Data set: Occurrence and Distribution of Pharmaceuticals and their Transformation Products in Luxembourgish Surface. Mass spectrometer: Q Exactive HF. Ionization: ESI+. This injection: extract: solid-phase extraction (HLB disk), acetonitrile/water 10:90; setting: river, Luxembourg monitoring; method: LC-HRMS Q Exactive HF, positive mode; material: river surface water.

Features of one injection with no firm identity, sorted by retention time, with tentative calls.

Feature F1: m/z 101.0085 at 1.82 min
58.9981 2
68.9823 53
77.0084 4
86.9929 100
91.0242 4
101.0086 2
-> Probably not a sample metabolite as such: magnesium adduct ion, MgC2H5O3+.

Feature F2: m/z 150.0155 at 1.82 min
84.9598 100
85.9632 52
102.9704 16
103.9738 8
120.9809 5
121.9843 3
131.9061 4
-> Reads as inorganic or metal-containing ion.

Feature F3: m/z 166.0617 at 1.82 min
69.9830 3
84.9599 4
87.9936 7
102.0091 12
105.0035 3
106.0041 14 C4N3O+
119.0191 17
120.0198 100
124.0148 4
133.9990 3
134.0353 5 C6H4N3O+
137.0297 5
138.0125 15
138.0303 30 C5H4N3O2+
147.9967 3
152.0096 3
156.0231 8
-> Ion C7H8N3O2+, likely [M+H]+ of C7H7N3O2; structure open.

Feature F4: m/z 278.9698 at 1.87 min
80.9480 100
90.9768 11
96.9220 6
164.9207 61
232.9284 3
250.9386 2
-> Reads as inorganic or metal-containing ion.

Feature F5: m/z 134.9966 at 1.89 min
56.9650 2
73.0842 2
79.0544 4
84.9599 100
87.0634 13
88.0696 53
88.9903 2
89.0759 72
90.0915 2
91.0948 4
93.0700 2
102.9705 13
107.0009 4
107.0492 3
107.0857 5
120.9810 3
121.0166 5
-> Reads as inorganic or metal-containing ion. A better scan would help confirm this.

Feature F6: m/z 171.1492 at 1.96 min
55.0545 1
72.0446 26 C3H6NO+
83.0856 5 C6H11+
89.0711 53 C3H9N2O+
157.0181 6
171.1494 100 precursor
-> Ion C9H19N2O+, likely [M+H]+ of C9H18N2O; structure open.
Chance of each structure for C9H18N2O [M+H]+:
  3-Cyclohexyl-1,1-dimethylurea, CN(C)C(=O)NC1CCCCC1 14%
  not listed 86%

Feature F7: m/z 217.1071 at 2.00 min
55.0545 3
67.0545 2
83.0494 6 C5H7O+
83.0857 5 C6H11+
85.0649 4 C5H9O+
87.0440 3
89.0236 4 C3H5O3+
89.0599 4
101.0599 4
111.0443 23 C6H7O2+
111.0806 2
127.0755 3
129.0548 5 C6H9O3+
155.0705 100 C8H11O3+
157.1012 3
161.0963 4
170.9812 8
171.1173 5
173.0812 18 C8H13O4+
173.1328 2
175.1121 3
188.9918 15
189.1277 3
199.0966 6 C10H15O4+
199.1123 7
199.1487 4
203.0061 2
217.1072 55 precursor
-> Ion C10H17O5+, likely [M+H]+ of C10H16O5; structure open.
Chance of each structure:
  Lactone G (AA-DEG), O=C1CCCCC(=O)OCCOCCO1 as [M+H]+ 21%
  bis(2-hydroxyethyl) hexanedioate, O=C(CCCCC(=O)OCCO)OCCO as [M+H-H2O]+ 6%
  not listed 73%

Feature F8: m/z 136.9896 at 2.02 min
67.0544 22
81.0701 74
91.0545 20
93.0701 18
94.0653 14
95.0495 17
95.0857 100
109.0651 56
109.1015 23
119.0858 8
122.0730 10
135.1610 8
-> Unassigned.

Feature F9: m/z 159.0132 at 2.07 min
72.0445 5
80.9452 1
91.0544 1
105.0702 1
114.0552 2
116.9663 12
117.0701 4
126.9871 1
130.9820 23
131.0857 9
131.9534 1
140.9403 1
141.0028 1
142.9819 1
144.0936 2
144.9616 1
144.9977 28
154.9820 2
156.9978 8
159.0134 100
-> Neutral losses: C2H4 to 130.9820, C3H6 to 116.9663.

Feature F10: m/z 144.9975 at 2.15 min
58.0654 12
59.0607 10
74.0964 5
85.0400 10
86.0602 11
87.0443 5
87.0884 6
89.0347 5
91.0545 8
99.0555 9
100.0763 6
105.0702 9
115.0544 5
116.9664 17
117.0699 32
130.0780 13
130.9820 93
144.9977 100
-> Reads as inorganic or metal-containing ion.

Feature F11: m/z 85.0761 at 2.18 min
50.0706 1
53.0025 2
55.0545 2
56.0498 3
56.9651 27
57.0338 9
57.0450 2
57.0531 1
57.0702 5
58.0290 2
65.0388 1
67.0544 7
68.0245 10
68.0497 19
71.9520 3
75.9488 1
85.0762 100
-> Ion C4H9N2+, likely [M+H]+ of C4H8N2; structure open.

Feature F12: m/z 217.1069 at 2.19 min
55.0546 4
83.0493 7 C5H7O+
83.0855 5 C6H11+
85.0648 4 C5H9O+
87.0443 4
89.0235 3
89.0599 3
101.0600 4
111.0443 20 C6H7O2+
111.0806 3
114.0916 18
119.0858 2
127.0754 3
129.0548 9 C6H9O3+
155.0705 100 C8H11O3+
157.0182 6
158.0816 4
161.0964 3
171.1168 3
173.0812 24 C8H13O4+
175.1124 2
188.9248 2
188.9917 3
189.1274 3
199.0971 5 C10H15O4+
199.1117 4
200.1034 3
217.1072 58 precursor
-> Ion C10H17O5+, likely [M+H]+ of C10H16O5; structure open.
Chance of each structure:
  Lactone G (AA-DEG), O=C1CCCCC(=O)OCCOCCO1 as [M+H]+ 30%
  bis(2-hydroxyethyl) hexanedioate, O=C(CCCCC(=O)OCCO)OCCO as [M+H-H2O]+ 17%
  not listed 53%

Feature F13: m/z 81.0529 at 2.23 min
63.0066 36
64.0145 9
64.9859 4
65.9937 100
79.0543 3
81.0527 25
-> Tentative composition C5H6N+. What was isolated is the M+1 isotope of that ion.

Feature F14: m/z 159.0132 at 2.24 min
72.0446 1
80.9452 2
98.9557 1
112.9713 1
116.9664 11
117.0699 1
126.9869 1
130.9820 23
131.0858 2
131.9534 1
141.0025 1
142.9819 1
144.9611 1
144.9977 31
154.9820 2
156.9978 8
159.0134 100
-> Neutral losses: C2H4 to 130.9820, C3H6 to 116.9664.

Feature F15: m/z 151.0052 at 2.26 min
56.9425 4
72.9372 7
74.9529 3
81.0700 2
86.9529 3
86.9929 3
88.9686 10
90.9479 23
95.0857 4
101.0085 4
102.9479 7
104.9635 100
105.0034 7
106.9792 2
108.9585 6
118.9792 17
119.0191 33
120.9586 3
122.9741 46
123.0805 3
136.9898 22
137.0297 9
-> Reads as inorganic or metal-containing ion.

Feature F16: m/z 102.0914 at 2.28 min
56.0498 8 C3H6N+
57.0702 3 C4H9+
58.0654 19 C3H8N+
60.0446 1 C2H6NO+
72.0445 1
72.0810 2 C4H10N+
74.0238 19
74.0602 17 C3H8NO+
74.0965 5 C4H12N+
84.0446 20
84.0811 2 C5H10N+
85.0286 3
102.0915 100 precursor
-> Composition C5H12NO+; not identified further.

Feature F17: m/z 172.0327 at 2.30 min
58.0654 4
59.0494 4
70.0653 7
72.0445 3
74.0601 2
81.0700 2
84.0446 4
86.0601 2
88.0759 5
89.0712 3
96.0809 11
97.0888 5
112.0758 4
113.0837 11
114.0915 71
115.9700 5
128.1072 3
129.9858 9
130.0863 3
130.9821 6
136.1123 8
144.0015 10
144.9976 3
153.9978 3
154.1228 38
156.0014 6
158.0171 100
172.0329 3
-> Tentative composition C3H7N3NaO4+. This ion alone may not settle the call.

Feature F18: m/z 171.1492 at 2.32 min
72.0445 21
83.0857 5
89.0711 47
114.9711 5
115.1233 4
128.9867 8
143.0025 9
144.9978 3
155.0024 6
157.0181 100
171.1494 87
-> Tentative composition C9H19N2O+.

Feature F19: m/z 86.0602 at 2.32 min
54.0342 1 C3H4N+
56.0498 1 C3H6N+
58.0290 1 C2H4NO+
58.0654 3 C3H8N+
68.0496 1 C4H6N+
69.0337 5 C4H5O+
69.0700 2
86.0602 100 precursor
-> Ion C4H8NO+, likely [M+H]+ of C4H7NO; structure open.
